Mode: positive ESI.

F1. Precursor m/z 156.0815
strong (>30%): 156.081 [C11H10N+ (precursor)]
medium (5-30%): 129.071 [C10H9+ (loss of HCN)] 146.816
Identity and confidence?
Best ion formula, uncertain: C11H10N+. This scan alone may not settle the call. (p = 0.70). Eluted at 9.7 min.

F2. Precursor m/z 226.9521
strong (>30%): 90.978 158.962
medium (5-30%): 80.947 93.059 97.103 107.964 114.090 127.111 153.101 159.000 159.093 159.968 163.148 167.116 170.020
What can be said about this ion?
Reads as inorganic or metal-containing ion. This scan alone may not settle the call. (p = 0.78). Eluted at 9.7 min.

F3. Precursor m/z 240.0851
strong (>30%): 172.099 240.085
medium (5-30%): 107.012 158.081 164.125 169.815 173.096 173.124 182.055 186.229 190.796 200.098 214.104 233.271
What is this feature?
Best ion formula, uncertain: C9H15NNaO5+. Another ion of the same compound would help confirm this. Much of the strong signal is not assigned to this ion. Eluted at 9.7 min.

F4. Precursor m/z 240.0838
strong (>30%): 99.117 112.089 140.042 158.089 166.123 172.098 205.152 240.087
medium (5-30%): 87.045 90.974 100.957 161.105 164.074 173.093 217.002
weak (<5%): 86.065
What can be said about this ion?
Small ions: 87.045 C4H7O2+. Eluted at 9.7 min.

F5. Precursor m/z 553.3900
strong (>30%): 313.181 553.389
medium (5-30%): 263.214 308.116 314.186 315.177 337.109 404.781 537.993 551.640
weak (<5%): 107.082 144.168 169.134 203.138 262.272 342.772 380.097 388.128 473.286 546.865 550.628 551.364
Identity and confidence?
Best ion formula, uncertain: C30H58NaO5S+. Another ion of the same compound would help confirm this. Eluted at 9.3 min.

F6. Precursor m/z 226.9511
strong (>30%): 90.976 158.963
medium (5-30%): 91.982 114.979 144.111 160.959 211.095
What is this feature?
Reads as inorganic or metal-containing ion. (p = 0.80). Eluted at 9.7 min.

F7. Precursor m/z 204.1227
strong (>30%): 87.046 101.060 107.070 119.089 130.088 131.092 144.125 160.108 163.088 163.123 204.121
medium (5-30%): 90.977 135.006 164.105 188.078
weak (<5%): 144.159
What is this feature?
Best ion formula, uncertain: C9H18NO4+. This scan alone may not settle the call. Eluted at 9.8 min.

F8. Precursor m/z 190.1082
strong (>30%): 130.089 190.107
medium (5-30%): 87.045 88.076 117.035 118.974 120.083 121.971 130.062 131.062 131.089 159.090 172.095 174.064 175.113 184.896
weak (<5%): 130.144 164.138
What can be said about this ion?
Composition C8H16NO4+; not identified further. This scan alone may not settle the call. Eluted at 9.6 min.

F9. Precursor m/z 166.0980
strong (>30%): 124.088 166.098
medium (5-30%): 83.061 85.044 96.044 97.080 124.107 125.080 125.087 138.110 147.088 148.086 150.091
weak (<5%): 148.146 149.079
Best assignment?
Best ion formula, uncertain: C8H12N3O+. This scan alone may not settle the call. Eluted at 9.4 min.

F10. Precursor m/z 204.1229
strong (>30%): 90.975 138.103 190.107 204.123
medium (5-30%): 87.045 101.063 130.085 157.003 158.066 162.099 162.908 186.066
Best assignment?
Best ion formula, uncertain: C9H18NO4+. This scan alone may not settle the call. Eluted at 9.6 min.

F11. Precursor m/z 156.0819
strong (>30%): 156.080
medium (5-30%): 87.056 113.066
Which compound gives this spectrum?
Best ion formula, uncertain: C11H10N+. This scan alone may not settle the call. Eluted at 9.5 min.

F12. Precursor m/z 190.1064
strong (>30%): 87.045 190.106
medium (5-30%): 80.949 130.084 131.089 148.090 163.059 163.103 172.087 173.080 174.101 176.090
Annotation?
Best ion formula, uncertain: C8H16NO4+. This scan alone may not settle the call. Eluted at 9.6 min.

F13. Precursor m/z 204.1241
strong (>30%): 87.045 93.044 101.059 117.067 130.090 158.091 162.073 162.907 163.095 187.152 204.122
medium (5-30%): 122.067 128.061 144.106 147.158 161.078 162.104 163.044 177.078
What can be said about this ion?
Best ion formula, uncertain: C9H18NO4+. This scan alone may not settle the call. Eluted at 9.6 min.

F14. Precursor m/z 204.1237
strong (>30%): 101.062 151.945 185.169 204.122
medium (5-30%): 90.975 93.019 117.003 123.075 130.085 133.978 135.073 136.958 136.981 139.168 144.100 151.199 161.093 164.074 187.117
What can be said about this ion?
Best ion formula, uncertain: C9H18NO4+. This scan alone may not settle the call. Much of the strong signal is not assigned to this ion. Eluted at 9.7 min.

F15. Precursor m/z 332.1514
strong (>30%): 149.059 [C9H9O2+]
medium (5-30%): 86.059 [C4H8NO+] 105.031 150.063 167.999 174.057 191.106 [C12H15O2+] 219.173 221.120 249.228 273.262 275.085 277.193 284.809 292.068 330.253
weak (<5%): 316.326 316.960
What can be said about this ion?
Best ion formula, uncertain: C18H22NO5+. This scan alone may not settle the call. (p = 0.78). Eluted at 9.5 min.

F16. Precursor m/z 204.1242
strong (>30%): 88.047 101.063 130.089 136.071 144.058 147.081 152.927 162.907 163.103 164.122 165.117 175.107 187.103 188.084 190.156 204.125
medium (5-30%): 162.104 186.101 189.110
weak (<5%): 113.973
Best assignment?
Best ion formula, uncertain: C9H18NO4+. This scan alone may not settle the call. Much of the strong signal is not assigned to this ion. Eluted at 9.3 min.

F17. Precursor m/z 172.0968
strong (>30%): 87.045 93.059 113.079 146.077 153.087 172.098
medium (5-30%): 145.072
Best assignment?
Best ion formula, uncertain: C8H14NO3+. This scan alone may not settle the call. Eluted at 9.2 min.

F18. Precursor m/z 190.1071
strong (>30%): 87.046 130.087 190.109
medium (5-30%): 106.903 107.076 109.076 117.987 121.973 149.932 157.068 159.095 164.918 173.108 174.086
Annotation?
Best ion formula, uncertain: C8H16NO4+. This scan alone may not settle the call. Eluted at 9.6 min.

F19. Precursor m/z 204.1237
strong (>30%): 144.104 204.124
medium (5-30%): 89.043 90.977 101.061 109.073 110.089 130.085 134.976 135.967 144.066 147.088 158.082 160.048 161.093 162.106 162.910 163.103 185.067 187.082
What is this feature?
Best ion formula, uncertain: C9H18NO4+. This scan alone may not settle the call. Eluted at 9.2 min.

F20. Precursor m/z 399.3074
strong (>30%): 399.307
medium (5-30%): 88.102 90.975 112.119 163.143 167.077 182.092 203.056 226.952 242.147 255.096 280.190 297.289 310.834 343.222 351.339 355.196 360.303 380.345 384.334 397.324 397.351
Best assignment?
Small ions: 163.143 C7H19N2O2+. Eluted at 9.6 min.

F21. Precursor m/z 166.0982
strong (>30%): 124.087 [C6H10N3+ (loss of C2H2O)] 166.098 [C8H12N3O+ (precursor)]
medium (5-30%): 87.045 107.055 109.909 122.091 125.077 125.104 126.069 126.107 138.063 148.087 [C8H10N3+ (loss of H2O)] 149.074
weak (<5%): 120.081
Best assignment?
C8H12N3O+; most likely C8H11N3O as [M+H]+. No structure assigned. This scan alone may not settle the call. (p = 0.77). Eluted at 9.4 min.
Candidates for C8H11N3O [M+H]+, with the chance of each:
0.07 N-(2,5-dimethylpyrimidin-4-yl)acetamide, CC(=O)Nc1nc(C)ncc1C (in silico)
0.03 CC(=O)Nc1cnc(C)nc1C (in silico)
0.03 CC(=O)Nc1nc(C)cnc1C (in silico)
0.87 none of these

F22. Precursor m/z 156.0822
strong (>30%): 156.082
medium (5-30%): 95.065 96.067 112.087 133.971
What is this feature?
Best ion formula, uncertain: C11H10N+. This scan alone may not settle the call. Eluted at 9.8 min.

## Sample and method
Sample origin: Homo sapiens
Instrument: maXis (Bruker Daltonics maXis series)
Preparation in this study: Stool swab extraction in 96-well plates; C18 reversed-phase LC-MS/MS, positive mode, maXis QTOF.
Sample: material: human stool
Dataset: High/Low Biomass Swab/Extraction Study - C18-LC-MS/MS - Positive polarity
